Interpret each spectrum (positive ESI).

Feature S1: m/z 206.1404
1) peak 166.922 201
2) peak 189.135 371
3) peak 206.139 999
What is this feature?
Ion C9H20NO4+, likely [M+H]+ of C9H19NO4; structure open. A better scan would help confirm this. RT 4.8 min.
Chance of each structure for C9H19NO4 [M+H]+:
  Dexpanthenol, CC(C)(CO)C(O)C(=O)NCCCO: 0.23
  not listed: 0.77

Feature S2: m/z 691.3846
1) peak 177.087 655 (C6H13N2O4+)
2) peak 207.099 999 (C10H13N3O2+•)
3) peak 239.125 215 (C11H17N3O3+•)
4) peak 283.151 897 (C13H21N3O4+•)
5) peak 315.175 206 (C23H23O+)
6) peak 359.203 661
7) peak 597.321 206 (C39H41N4O2+ (C3H10O3 lost))
8) peak 627.334 308 (C40H43N4O3+ (C2H8O2 lost))
9) peak 659.355 837 (C41H47N4O4+ (CH4O lost))
10) peak 673.374 183 (C42H49N4O4+ (H2O lost))
Which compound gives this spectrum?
Ion C42H51N4O5+, likely [M+H]+ of C42H50N4O5; structure open. A better scan would help confirm this. RT 4.8 min.
Chance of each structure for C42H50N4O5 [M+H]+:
  CCC12CC3CC4(CN5CCC67C(=C(C(=O)OC)CC8(CCOC48)C56)Nc4ccccc47)CN4c5ccccc5C5(CCN(CC(O)C1O)C25)C34: 0.21
  not listed: 0.79

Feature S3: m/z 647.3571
1) peak 163.069 167
2) peak 177.087 518
3) peak 195.098 139
4) peak 207.099 628 (C8H11N6O+)
5) peak 208.099 202 (C14H12N2+•)
6) peak 283.152 812
7) peak 301.169 154
8) peak 315.179 999
9) peak 316.185 130
10) peak 585.306 121 (C23H41N10O8+ (CH6N2O lost))
Best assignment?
[M+H]+ of C24H46N12O9; best candidate, uncertain: COCN(COC)c1nc(NCOCNc2nc(N(COC)COC)nc(N(COC)COC)n2)nc(N(COC)COC)n1. RT 4.5 min.
Chance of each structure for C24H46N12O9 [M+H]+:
  COCN(COC)c1nc(NCOCNc2nc(N(COC)COC)nc(N(COC)COC)n2)nc(N(COC)COC)n1: 0.54
  not listed: 0.46

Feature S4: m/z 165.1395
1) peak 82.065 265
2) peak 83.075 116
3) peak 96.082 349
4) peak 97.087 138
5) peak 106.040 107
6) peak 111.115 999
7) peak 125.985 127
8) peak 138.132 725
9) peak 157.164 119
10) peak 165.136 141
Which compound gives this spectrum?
Ion formula C10H17N2+; adduct and structure open. A better scan would help confirm this. Much of the strong signal is not assigned to this ion. RT 4.2 min.

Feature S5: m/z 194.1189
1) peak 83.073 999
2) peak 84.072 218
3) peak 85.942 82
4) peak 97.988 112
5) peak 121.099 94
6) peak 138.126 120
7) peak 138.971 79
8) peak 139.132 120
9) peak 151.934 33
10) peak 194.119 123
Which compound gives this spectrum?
Ion formula probably C11H16NO2+. A better scan would help confirm this. RT 4.6 min.
Chance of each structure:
  C#CC[N+]1(C)CCC=C(C(=O)OC)C1 as [M]+: 0.06
  2-amino-5-phenoxycyclopentan-1-ol, NC1CCC(Oc2ccccc2)C1O as [M+H]+: 0.04
  not listed: 0.90

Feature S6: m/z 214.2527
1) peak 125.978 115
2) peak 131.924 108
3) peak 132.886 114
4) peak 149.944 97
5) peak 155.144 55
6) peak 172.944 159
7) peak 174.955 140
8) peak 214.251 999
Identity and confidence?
Ion formula probably C14H32N+. RT 4.9 min.

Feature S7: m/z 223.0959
1) peak 145.985 150
2) peak 149.023 999 (C8H5O3+ (C4H10O lost))
3) peak 160.994 186
4) peak 167.033 513 (C8H7O4+ (C4H8 lost))
5) peak 172.038 195
6) peak 216.938 173
7) peak 223.096 372 (precursor)
Which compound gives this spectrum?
Ion C12H15O4+, likely [M+H]+ of C12H14O4; structure open. RT 4.2 min.
Chance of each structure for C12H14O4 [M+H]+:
  Diethyl phthalate, CCOC(=O)c1ccccc1C(=O)OCC: 0.34
  not listed: 0.66

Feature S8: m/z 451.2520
1) peak 177.088 590
2) peak 207.099 578
3) peak 208.102 111
4) peak 267.124 150
5) peak 283.150 999 (C10H23N2O7+)
6) peak 284.152 195
7) peak 343.172 230 (C15H25N3O6+•)
8) peak 359.204 915 (C14H27N6O5+ (C3H8O3 lost))
9) peak 360.207 276
10) peak 377.218 133
What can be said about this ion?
Ion formula probably C17H35N6O8+. RT 4.2 min.
Chance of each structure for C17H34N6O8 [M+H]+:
  COCOCN(COC)c1nc(N(COC)COC)nc(N(COC)COCOC)n1: 0.17
  not listed: 0.83

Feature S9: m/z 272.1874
1) peak 99.987 97
2) peak 165.162 115
3) peak 167.142 85 (C11H19O+)
4) peak 195.140 426
5) peak 196.146 101
6) peak 225.191 84
7) peak 228.200 83
8) peak 255.120 85
9) peak 255.160 999 (C14H23O4+ (NH3 lost))
10) peak 272.184 169 (precursor)
Identity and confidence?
Ion formula probably C14H26NO4+. A better scan would help confirm this. RT 4.5 min.

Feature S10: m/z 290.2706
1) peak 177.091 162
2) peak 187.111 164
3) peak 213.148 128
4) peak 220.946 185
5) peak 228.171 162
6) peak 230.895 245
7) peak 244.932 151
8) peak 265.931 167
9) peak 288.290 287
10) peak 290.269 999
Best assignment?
Ion formula probably C16H36NO3+. A better scan would help confirm this. Much of the strong signal is not assigned to this ion. RT 4.7 min.

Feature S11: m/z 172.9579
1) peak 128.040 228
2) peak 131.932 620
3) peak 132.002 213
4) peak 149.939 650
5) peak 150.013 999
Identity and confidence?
Likely inorganic or metal-containing ion. A better scan would help confirm this. RT 4.7 min.

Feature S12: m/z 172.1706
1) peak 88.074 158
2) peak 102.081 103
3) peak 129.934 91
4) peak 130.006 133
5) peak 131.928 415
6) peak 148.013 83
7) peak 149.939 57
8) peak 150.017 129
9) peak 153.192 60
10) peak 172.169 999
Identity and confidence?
Ion formula probably C10H22NO+. A better scan would help confirm this. RT 4.8 min.

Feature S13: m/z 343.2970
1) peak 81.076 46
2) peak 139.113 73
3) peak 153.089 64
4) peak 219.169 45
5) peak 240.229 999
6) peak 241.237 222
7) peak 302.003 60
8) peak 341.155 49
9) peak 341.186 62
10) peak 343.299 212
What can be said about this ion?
Ion formula C19H39N2O3+; adduct and structure open. A better scan would help confirm this. Much of the strong signal is not assigned to this ion. RT 4.7 min.

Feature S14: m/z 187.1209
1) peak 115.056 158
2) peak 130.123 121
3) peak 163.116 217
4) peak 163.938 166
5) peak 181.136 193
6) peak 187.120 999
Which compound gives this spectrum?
Ion formula C10H16N2Na+; adduct and structure open. Another ion of the same compound would help confirm this. RT 4.2 min.

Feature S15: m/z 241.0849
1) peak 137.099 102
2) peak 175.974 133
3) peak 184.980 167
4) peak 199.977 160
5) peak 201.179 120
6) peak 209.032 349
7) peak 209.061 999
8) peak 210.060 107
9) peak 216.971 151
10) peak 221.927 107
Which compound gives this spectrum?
Ion formula probably C15H13O3+. A better scan would help confirm this. Much of the strong signal is not assigned to this ion. RT 4.7 min.

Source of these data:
Source: Homo sapiens
MS platform: maXis
Method: C18 reverse phase, ESI positive, maXis
Material: saliva
Extract: methanol-water (4:1)
Clinical group: healthy, caries free
Dentition stage: Mixed
Dataset: Children Saliva
